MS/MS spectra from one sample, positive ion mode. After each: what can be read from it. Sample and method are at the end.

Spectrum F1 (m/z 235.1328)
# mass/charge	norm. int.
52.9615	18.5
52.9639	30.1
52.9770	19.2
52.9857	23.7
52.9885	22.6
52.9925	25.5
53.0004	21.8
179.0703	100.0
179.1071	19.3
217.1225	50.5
The ion is C14H19O3+. Much of the strong signal is not assigned to this ion. RT = 10.0 min

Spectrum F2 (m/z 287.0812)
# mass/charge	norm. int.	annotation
68.0205	10.1
68.0327	10.5
68.0368	11.4
68.0454	10.0
68.0574	18.5
68.0751	10.3
68.0907	11.4
177.0673	100.0	C7H14O3P+ (loss of C2H7O3P)
191.7694	9.2
200.9730	9.9
Best ion formula, uncertain: C9H21O6P2+. A better scan would help confirm this. RT = 10.5 min.
Possible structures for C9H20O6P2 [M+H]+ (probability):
- CCC1(COP(C)(=O)OC)COP(C)(=O)OC1, p=0.24
- something else, p=0.76

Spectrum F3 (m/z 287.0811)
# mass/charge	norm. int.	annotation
68.0365	8.9
68.0448	15.0
68.0607	9.8
68.0672	8.8
68.0770	11.8
68.0932	9.1
177.0675	100.0	C7H14O3P+ (loss of C2H7O3P)
189.1043	8.9
200.9724	10.0
263.1399	9.1
[M+H]+ of C9H20O6P2; best candidate, uncertain: CCC1(COP(C)(=O)OC)COP(C)(=O)OC1. A better scan would help confirm this. RT = 11.4 min.
Possible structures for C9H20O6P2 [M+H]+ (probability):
- CCC1(COP(C)(=O)OC)COP(C)(=O)OC1, p=0.52
- something else, p=0.48

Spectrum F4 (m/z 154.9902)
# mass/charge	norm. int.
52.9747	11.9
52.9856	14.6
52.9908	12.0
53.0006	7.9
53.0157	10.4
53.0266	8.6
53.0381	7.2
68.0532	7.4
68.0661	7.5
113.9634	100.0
Reads as inorganic or metal-containing ion. A better scan would help confirm this. RT = 12.0 min

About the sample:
MS platform: LTQ Orbitrap
Method: positive ionization, DDA, LTQ Orbitrap
Run type: blank
Data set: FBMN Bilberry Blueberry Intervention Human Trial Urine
